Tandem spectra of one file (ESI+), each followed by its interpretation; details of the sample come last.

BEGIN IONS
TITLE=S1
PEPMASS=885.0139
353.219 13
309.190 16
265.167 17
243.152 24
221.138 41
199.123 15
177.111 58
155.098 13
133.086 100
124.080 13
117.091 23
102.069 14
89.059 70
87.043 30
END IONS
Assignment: By mass alone: 89.059 C4H9O2+. Often a marker: 89.059 (polyethylene glycol unit); isomers are possible. Formula: undetermined. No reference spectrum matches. Elutes at 4.3 min.

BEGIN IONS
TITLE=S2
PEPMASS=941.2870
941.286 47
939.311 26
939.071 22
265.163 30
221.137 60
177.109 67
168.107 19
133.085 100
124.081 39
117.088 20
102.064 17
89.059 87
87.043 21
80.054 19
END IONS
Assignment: By mass alone: 89.059 C4H9O2+, 87.043 C4H7O2+. Often a marker: 89.059 (polyethylene glycol unit); isomers are possible. Formula: undetermined. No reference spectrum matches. Elutes at 4.3 min.

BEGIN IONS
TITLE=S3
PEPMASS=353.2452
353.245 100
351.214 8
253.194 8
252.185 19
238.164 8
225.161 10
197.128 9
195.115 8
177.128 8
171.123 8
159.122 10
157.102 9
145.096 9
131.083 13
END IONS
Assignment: Composition C24H33O2+; not identified further. This scan alone may not settle the call. Elutes at 4.5 min.

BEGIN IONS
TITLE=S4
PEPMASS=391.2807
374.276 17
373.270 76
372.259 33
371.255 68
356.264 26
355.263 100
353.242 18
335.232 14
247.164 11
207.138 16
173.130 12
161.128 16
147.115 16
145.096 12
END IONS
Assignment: Best ion formula, uncertain: C22H40NaO4+. Confidence 0.72. Elutes at 4.5 min.
Peaks: 373.270 C22H38NaO3+; 207.138 C13H19O2+

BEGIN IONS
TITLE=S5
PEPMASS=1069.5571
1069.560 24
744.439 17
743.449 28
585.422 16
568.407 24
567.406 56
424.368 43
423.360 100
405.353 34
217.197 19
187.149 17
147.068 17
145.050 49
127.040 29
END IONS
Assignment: [M+H]+ of C54H84O21; a weak lead is Soyasaponin bg, CC1=C(O)C(=O)CC(OC2CC(C)(C)CC3C4=CCC5C6(C)CCC(OC7OC(C(=O)O)C(O)C(O)C7OC7OC(CO)C(O)C(O)C7OC7OC(C)C(O)C(O)C7O)C(C)(CO)C6CCC5(C)C4(C)CCC23C)O1 or something close to it. Confidence 0.57. Elutes at 4.9 min.
Candidates for C54H84O21 [M+H]+, with the chance of each: Soyasaponin bg, CC1=C(O)C(=O)CC(OC2CC(C)(C)CC3C4=CCC5C6(C)CCC(OC7OC(C(=O)O)C(O)C(O)C7OC7OC(CO)C(O)C(O)C7OC7OC(C)C(O)C(O)C7O)C(C)(CO)C6CCC5(C)C4(C)CCC23C)O1 0.57; none of these 0.43
Peaks: 1069.560 precursor; 423.360 C30H47O+; 405.353 C30H45+; 187.149 C14H19+; 145.050 C6H9O4+; 127.040 C6H7O3+

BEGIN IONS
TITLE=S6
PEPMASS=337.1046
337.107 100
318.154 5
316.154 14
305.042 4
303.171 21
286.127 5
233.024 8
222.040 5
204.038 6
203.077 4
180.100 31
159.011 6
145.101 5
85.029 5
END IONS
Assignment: Composition C18H18NaO5+; not identified further. Another ion of the same compound would help confirm this. Elutes at 4.7 min.

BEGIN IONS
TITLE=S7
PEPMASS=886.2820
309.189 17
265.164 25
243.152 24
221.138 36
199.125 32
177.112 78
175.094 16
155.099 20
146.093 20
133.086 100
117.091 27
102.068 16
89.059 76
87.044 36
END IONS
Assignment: By mass alone: 89.059 C4H9O2+, 87.044 C4H7O2+. Often a marker: 89.059 (polyethylene glycol unit); isomers are possible. Formula: undetermined. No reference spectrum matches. Elutes at 4.3 min.

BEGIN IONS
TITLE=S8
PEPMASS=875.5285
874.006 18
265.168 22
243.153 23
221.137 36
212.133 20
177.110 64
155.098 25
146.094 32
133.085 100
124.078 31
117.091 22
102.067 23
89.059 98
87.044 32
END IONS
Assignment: By mass alone: 89.059 C4H9O2+, 87.044 C4H7O2+. Often a marker: 89.059 (polyethylene glycol unit); isomers are possible. Formula: undetermined. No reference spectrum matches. Elutes at 4.3 min.

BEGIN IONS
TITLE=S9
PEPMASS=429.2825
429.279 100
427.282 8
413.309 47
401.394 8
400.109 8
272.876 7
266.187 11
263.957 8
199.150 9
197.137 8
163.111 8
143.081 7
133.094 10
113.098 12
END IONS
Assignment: Formula: undetermined. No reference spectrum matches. Elutes at 4.8 min.

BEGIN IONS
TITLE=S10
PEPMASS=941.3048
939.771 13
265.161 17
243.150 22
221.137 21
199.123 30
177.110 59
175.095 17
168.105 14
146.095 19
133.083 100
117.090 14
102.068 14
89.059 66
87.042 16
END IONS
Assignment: By mass alone: 89.059 C4H9O2+. Often a marker: 89.059 (polyethylene glycol unit); isomers are possible. Formula: undetermined. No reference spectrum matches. Elutes at 4.3 min.

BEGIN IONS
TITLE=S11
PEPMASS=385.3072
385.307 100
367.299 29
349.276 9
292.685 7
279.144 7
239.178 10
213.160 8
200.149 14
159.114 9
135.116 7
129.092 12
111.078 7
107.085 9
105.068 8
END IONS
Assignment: Best ion formula, uncertain: C26H41O2+. This scan alone may not settle the call. Elutes at 4.4 min.

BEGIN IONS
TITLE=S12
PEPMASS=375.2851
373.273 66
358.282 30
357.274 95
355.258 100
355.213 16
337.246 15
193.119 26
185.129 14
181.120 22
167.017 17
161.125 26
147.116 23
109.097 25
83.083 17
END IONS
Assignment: Neutral losses: H2O to 357.274. Formula: undetermined. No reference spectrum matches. Elutes at 4.4 min.

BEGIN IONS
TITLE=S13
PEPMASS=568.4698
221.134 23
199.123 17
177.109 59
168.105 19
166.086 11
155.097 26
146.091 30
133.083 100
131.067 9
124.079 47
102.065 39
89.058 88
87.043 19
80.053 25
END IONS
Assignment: By mass alone: 146.091 C5H12N3O2+, 102.065 C3H8N3O+. Formula: undetermined. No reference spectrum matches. Elutes at 4.4 min.

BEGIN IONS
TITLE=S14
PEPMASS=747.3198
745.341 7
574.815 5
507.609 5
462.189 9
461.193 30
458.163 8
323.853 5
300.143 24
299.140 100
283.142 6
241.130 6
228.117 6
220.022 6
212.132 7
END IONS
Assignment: Best ion formula, uncertain: C39H47N4O11+. This scan alone may not settle the call. Confidence 0.69. Elutes at 4.9 min.
Candidates for C39H46N4O11 [M+H]+, with the chance of each: C=CC1=C(C)C(=Cc2[nH]c(Cc3[nH]c(C=C4NC(=O)C(C)=C4C=C)c(C)c3CCC(=O)OCC3OC(O)C(O)C(O)C3O)c(CCC(=O)O)c2C)NC1=O 0.25; C=CC1=C(C)C(=Cc2[nH]c(Cc3[nH]c(C=C4NC(=O)C(C)=C4C=C)c(C)c3CCC(=O)O)c(CCC(=O)OC3OC(CO)C(O)C(O)C3O)c2C)NC1=O 0.05; none of these 0.70
Peaks: 299.140 C17H19N2O3+

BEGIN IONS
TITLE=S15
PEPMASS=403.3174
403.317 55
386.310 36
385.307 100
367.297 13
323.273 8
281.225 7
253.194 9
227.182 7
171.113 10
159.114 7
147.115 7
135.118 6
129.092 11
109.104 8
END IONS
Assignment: Neutral losses: H2O to 385.307, 2 H2O to 367.297. By mass alone: 135.118 C10H15+, 129.092 C7H13O2+. Formula: undetermined. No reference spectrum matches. Elutes at 4.4 min.

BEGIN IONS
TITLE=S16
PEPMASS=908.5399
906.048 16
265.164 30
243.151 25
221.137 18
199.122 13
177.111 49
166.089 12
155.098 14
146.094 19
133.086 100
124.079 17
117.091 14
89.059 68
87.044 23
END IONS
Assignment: Best ion formula, uncertain: C48H78NO15+. This scan alone may not settle the call. Confidence 0.77. Elutes at 4.3 min.
Peaks: 265.164 C12H25O6+; 133.086 C6H13O3+; 117.091 C6H13O2+; 89.059 C4H9O2+; 87.044 C4H7O2+

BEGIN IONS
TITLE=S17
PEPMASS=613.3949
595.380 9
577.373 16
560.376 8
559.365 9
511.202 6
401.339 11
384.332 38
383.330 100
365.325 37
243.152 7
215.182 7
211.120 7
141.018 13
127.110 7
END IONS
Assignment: Likely formula C33H56O10 ([M+H]+, ion C33H57O10+). This scan alone may not settle the call. Confidence 0.72. Elutes at 4.8 min.
Candidates for C33H56O10 [M+H]+, with the chance of each: cholestane-3,7,12,25-tetrol-3-glucuronide, CC(CCCC(C)(C)O)C1CCC2C3C(O)CC4CC(OC5OC(C(=O)O)C(O)C(O)C5O)CCC4(C)C3CC(O)C12C 0.18; none of these 0.82
Peaks: 595.380 C33H55O9+; 577.373 C33H53O8+; 559.365 C33H51O7+; 401.339 C27H45O2+; 383.330 C27H43O+; 141.018 C6H5O4+

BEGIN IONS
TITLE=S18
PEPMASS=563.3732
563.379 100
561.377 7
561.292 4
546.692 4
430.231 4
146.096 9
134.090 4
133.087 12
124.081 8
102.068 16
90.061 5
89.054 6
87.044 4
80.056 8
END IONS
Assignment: Best ion formula, uncertain: C27H56NaO10+. Another ion of the same compound would help confirm this. Elutes at 4.6 min.

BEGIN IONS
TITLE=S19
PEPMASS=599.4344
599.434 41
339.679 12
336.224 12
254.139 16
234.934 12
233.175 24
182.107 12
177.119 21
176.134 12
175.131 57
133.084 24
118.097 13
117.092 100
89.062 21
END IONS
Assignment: Tentatively PPG (10), CC(O)COC(C)COC(C)COC(C)COC(C)COC(C)COC(C)COC(C)COC(C)COC(C)CO (C30H62O11, [M+H]+). Elutes at 4.9 min.

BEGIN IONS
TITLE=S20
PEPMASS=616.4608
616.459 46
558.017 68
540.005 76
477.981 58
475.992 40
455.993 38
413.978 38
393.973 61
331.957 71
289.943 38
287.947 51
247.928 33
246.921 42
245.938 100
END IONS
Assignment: Best ion formula, uncertain: C30H66NO11+. This scan alone may not settle the call. Some main peaks are unassigned, so the spectrum may be mixed. Elutes at 4.9 min.

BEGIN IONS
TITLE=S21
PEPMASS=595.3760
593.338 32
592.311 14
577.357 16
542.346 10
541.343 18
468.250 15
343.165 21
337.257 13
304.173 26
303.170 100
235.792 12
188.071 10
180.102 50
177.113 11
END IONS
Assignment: Tentatively Trp-CA, CC(CCC(=O)NC(Cc1c[nH]c2ccccc12)C(=O)O)C1CCC2C3C(O)CC4CC(O)CCC4(C)C3CC(O)C12C (C35H50N2O6, [M+H]+). Class: Steroids and steroid derivatives. This scan alone may not settle the call. Confidence 0.61. Elutes at 4.8 min.
Candidates for C35H50N2O6 [M+H]+, with the chance of each: Trp-CA, CC(CCC(=O)NC(Cc1c[nH]c2ccccc12)C(=O)O)C1CCC2C3C(O)CC4CC(O)CCC4(C)C3CC(O)C12C 0.61; CC(CCC(=O)n1cc(CC(N)C(=O)O)c2ccccc21)C1CCC2C3C(O)CC4CC(O)CCC4(C)C3CC(O)C12C 0.03; none of these 0.36
Peaks: 542.346 C32H48NO6+; 541.343 C35H45N2O3+; 343.165 C19H23N2O4+; 337.257 C17H37O6+; 303.170 C17H23N2O3+; 188.071 C11H10NO2+; 180.102 C10H14NO2+

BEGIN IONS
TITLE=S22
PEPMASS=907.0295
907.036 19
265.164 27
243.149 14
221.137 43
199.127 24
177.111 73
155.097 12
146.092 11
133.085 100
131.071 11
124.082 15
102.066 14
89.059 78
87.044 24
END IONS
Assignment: By mass alone: 146.092 C5H12N3O2+, 89.059 C4H9O2+, 87.044 C4H7O2+. Often a marker: 89.059 (polyethylene glycol unit); isomers are possible. Formula: undetermined. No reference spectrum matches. Elutes at 4.3 min.

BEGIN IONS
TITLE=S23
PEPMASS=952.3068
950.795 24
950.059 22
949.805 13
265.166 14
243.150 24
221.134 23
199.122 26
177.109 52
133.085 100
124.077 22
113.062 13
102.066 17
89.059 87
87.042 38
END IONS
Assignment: By mass alone: 102.066 C3H8N3O+, 89.059 C4H9O2+. Often a marker: 89.059 (polyethylene glycol unit); isomers are possible. Formula: undetermined. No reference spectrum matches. Elutes at 4.3 min.

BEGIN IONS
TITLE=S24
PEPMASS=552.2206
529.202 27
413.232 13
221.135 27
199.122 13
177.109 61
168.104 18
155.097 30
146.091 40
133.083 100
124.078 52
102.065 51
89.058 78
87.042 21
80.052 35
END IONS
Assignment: By mass alone: 146.091 C5H12N3O2+, 102.065 C3H8N3O+. Formula: undetermined. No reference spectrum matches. Elutes at 4.4 min.

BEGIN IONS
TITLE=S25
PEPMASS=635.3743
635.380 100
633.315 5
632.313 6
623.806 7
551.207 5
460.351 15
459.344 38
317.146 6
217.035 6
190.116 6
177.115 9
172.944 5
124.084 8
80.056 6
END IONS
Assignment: Best ion formula, uncertain: C33H56NaO10+. This scan alone may not settle the call. Elutes at 4.8 min.

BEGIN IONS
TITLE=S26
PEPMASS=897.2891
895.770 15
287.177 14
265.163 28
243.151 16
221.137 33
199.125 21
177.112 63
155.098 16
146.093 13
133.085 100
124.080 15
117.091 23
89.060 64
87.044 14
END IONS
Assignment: By mass alone: 89.060 C4H9O2+, 87.044 C4H7O2+. Often a marker: 89.060 (polyethylene glycol unit); isomers are possible. Formula: undetermined. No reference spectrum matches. Elutes at 4.3 min.

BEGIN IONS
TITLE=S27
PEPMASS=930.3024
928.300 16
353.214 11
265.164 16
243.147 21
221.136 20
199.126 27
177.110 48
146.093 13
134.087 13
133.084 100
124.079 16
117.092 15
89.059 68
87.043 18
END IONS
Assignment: By mass alone: 117.092 C6H13O2+, 89.059 C4H9O2+, 87.043 C4H7O2+. Often a marker: 89.059 (polyethylene glycol unit); isomers are possible. Formula: undetermined. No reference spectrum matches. Elutes at 4.3 min.

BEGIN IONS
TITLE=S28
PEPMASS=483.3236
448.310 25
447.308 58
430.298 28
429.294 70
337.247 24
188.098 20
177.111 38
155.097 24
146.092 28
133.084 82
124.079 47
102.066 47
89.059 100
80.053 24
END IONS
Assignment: Best ion formula, uncertain: C29H43N2O4+. This scan alone may not settle the call. Elutes at 4.3 min.

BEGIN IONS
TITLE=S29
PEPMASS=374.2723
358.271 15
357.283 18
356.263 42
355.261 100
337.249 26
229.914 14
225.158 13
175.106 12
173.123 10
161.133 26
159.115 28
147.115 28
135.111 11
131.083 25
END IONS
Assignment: Best ion formula, uncertain: C23H36NO3+. This scan alone may not settle the call. Some main peaks are unassigned, so the spectrum may be mixed. Elutes at 4.4 min.

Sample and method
Organism: Homo sapiens
Instrument: impact
Clinical group: healthy
Extract: ethanol-water (9:1)
Material: feces
Method: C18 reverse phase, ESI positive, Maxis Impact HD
Time: day 18
Title: Malawi Legume Study
